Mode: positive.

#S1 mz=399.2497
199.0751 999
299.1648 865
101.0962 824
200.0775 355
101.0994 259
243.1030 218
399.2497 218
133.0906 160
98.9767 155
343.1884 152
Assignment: Neutral losses: C4H8 to 343.1884. Fragment formulas: 343.1884 C14H32O7P+, 101.0962 C6H13O+. Ion formula probably C18H40O7P+.

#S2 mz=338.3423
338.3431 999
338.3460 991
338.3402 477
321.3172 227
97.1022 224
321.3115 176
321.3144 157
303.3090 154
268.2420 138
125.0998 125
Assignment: Neutral losses: NH3 to 321.3172, NH3 to 321.3144. Ion formula probably C22H44NO+. This scan alone may not settle the call.

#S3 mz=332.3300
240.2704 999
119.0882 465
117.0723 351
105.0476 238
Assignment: Ion formula probably C23H42N+. This scan alone may not settle the call.

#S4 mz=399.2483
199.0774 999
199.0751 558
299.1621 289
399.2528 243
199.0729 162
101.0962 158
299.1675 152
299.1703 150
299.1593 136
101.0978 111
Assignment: Peaks explained: 299.1621 C12H28O6P+, 199.0729 C6H16O5P+. Ion formula probably C18H40O7P+.

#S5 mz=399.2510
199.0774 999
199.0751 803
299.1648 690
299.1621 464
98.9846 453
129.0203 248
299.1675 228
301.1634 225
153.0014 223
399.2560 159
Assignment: Peaks explained: 299.1621 C12H28O6P+, 98.9846 H4O4P+. Ion formula C18H40O7P+; adduct and structure open. Much of the strong signal is not assigned to this ion.

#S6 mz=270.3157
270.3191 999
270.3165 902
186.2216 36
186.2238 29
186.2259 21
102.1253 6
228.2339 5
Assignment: Ion formula probably C18H40N+.

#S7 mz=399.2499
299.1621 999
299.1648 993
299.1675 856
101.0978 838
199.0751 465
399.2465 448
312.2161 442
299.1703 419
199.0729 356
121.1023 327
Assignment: Tri(butoxyethyl)phosphate, CCCCOCCOP(=O)(OCCOCCCC)OCCOCCCC or a close isomer (C18H39O7P, [M+H]+).

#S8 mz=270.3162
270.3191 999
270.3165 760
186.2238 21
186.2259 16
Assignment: Ion formula probably C18H40N+. This scan alone may not settle the call.

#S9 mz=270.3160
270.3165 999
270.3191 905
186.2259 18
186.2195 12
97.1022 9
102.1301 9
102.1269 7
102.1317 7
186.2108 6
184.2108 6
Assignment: Main product ions: 102.1269 C6H16N+, 97.1022 C7H13+. Ion formula probably C18H40N+.

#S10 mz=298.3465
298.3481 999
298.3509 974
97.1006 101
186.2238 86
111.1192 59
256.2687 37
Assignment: Ion formula probably C20H44N+.

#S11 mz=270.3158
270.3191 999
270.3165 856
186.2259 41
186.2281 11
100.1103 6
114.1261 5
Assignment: Ion formula probably C18H40N+.

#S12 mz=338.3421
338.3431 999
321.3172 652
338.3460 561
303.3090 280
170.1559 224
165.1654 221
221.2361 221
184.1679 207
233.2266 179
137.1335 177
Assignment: Neutral losses: NH3 to 321.3172. Assigned ions: 321.3172 C22H41O+, 184.1679 C11H22NO+, 165.1654 C12H21+, 137.1335 C10H17+. Tentatively the lipid FA 22:1 amide (C22H43NO, [M+H]+).

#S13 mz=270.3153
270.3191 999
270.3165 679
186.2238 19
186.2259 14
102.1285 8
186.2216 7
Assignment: Peaks explained: 186.2216 C12H28N+, 102.1285 C6H16N+. Ion formula probably C18H40N+.

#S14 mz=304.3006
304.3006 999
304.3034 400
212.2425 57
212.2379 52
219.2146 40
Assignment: Ion formula probably C21H38N+.

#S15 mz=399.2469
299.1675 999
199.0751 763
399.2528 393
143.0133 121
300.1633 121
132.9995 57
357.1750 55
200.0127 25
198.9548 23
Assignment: Ion formula C18H40O7P+; adduct and structure open. This scan alone may not settle the call.

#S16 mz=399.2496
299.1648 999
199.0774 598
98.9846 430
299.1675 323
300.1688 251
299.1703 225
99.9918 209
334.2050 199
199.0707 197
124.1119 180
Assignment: Ion formula C18H40O7P+; adduct and structure open. Much of the strong signal is not assigned to this ion.

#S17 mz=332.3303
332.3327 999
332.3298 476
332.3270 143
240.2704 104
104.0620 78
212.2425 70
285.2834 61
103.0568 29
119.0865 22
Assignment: Tentatively Benzyl-dimethyl-tetradecylammonium, CCCCCCCCCCCCCC[N+](C)(C)Cc1ccccc1 or a related isomer (C23H42N, [M]+).
Ranked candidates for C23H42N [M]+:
- Benzyl-dimethyl-tetradecylammonium, CCCCCCCCCCCCCC[N+](C)(C)Cc1ccccc1 (62%)
- something else (38%)

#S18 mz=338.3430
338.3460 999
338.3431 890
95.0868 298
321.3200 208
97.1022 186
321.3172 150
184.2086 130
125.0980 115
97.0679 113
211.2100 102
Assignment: Neutral losses: NH3 to 321.3172. Ion formula probably C22H44NO+. This scan alone may not settle the call.

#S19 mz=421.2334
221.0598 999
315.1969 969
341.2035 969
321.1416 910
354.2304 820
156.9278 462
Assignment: Ion formula probably C18H39NaO7P+.

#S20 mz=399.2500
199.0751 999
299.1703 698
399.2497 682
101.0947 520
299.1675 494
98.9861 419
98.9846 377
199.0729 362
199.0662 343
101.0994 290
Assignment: Peaks explained: 199.0729 C6H16O5P+, 101.0947 C6H13O+, 98.9846 H4O4P+. Ion formula C18H40O7P+; adduct and structure open.

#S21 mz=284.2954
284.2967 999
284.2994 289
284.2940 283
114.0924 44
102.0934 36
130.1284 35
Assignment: Ion formula probably C18H38NO+.

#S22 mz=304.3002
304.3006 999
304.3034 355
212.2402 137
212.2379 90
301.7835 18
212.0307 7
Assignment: Ion formula probably C21H38N+.

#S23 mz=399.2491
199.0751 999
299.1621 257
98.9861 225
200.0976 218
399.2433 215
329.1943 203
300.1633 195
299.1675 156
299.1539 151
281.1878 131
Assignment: Ion formula C18H40O7P+; adduct and structure open. This scan alone may not settle the call.

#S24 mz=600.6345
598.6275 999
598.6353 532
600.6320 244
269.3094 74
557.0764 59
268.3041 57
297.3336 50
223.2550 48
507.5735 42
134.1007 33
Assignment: Reads as inorganic or metal-containing ion.

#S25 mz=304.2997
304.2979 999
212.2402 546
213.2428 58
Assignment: Ion formula probably C21H38N+.

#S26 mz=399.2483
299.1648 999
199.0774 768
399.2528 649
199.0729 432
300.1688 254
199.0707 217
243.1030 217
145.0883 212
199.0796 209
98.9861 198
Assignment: Ion formula probably C18H40O7P+. Much of the strong signal is not assigned to this ion.

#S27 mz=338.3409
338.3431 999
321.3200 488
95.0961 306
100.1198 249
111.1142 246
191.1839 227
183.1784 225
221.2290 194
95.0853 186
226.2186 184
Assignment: Ion formula probably C22H44NO+. This scan alone may not settle the call. Much of the strong signal is not assigned to this ion.

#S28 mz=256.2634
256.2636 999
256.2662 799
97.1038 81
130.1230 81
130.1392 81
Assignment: Ion formula probably C16H34NO+.

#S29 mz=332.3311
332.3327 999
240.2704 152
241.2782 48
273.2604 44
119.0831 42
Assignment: Tentatively Benzyl-dimethyl-tetradecylammonium, CCCCCCCCCCCCCC[N+](C)(C)Cc1ccccc1 or a related isomer (C23H42N, [M]+). This scan alone may not settle the call.
Ranked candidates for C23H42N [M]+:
- Benzyl-dimethyl-tetradecylammonium, CCCCCCCCCCCCCC[N+](C)(C)Cc1ccccc1 (57%)
- something else (43%)

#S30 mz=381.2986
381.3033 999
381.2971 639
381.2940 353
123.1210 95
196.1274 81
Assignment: Ion formula C21H42NaO4+; adduct and structure open. This ion alone may not settle the call.

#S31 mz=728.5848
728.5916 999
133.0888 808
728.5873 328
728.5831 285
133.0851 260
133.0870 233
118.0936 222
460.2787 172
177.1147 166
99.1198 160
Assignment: Ion formula probably C38H82NO11+.

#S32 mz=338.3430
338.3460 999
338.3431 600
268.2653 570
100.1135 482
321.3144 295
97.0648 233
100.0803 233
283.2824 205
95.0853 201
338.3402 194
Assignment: Neutral losses: NH3 to 321.3144. Likely formula C22H43NO ([M+H]+, ion C22H44NO+). This scan alone may not settle the call.

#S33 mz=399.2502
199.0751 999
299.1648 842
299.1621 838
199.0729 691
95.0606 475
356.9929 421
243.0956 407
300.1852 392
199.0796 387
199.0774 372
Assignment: Fragment formulas: 299.1621 C12H28O6P+, 199.0729 C6H16O5P+. Ion formula C18H40O7P+; adduct and structure open.

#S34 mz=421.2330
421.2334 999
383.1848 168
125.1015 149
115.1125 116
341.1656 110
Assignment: Ion formula C18H39NaO7P+; adduct and structure open. This ion alone may not settle the call.

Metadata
Instrument: timsTOF fleX
Run type: blank
Method: timsTOF fleX
Title: TIMSCONVERT Raw Data LC-TIMS-MS/MS MALDI-TIMS-qTOF-DD MAALDI-TIMS-qTOF-IMS
Tags: timsconvert, penicillium, vibrio cholerae
